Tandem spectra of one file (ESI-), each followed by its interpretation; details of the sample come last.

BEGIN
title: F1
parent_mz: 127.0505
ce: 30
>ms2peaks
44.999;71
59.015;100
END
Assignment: Composition C5H7N2O2-; not identified further. A better scan would help confirm this. Eluted at 6.1 min.

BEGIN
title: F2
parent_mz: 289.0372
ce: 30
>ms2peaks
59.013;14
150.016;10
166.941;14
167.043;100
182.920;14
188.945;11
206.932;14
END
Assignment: Likely inorganic or metal-containing ion. A better scan would help confirm this. Eluted at 6.1 min.

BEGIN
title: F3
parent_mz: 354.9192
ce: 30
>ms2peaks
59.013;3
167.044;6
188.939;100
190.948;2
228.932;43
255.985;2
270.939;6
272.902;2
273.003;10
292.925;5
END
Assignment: Likely inorganic or metal-containing ion. The spectrum may be mixed. Eluted at 6.1 min.

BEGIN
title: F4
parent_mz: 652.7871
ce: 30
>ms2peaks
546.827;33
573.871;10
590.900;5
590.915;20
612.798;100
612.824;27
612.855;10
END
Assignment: Likely inorganic or metal-containing ion. Eluted at 6.1 min.

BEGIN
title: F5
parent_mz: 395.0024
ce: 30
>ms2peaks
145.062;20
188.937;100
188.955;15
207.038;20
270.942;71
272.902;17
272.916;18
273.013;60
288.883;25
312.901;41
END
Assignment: By mass alone: 145.062 C5H9N2O3-. No formula scored well. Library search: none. Eluted at 6.1 min.

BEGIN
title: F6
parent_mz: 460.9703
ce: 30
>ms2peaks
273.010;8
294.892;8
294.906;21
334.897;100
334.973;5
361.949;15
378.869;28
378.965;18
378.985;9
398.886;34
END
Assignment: Likely inorganic or metal-containing ion. A better scan would help confirm this. The spectrum may be mixed. Eluted at 6.1 min.

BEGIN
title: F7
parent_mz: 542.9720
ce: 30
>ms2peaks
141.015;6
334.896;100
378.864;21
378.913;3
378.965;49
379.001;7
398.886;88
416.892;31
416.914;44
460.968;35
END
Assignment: Likely inorganic or metal-containing ion. Eluted at 6.1 min.

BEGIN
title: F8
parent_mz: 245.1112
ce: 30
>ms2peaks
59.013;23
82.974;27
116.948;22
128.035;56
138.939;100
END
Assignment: By mass alone: 59.013 C2H3O2-. No formula scored well. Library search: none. Eluted at 6.1 min.

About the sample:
Organism listed for the study: Galaxea fascicularis, Clavularia inflata
Instrument: ABI Sciex 6600 TripleTOF
Sample: time: 72 h; treatment: heat stress (33 °C); material: whole coral holobiont; method: HILIC, negative mode; chromatography: HILIC; ACQUITY UPLC BEH Amide (100 x 2.1mm,1.7um)
Title: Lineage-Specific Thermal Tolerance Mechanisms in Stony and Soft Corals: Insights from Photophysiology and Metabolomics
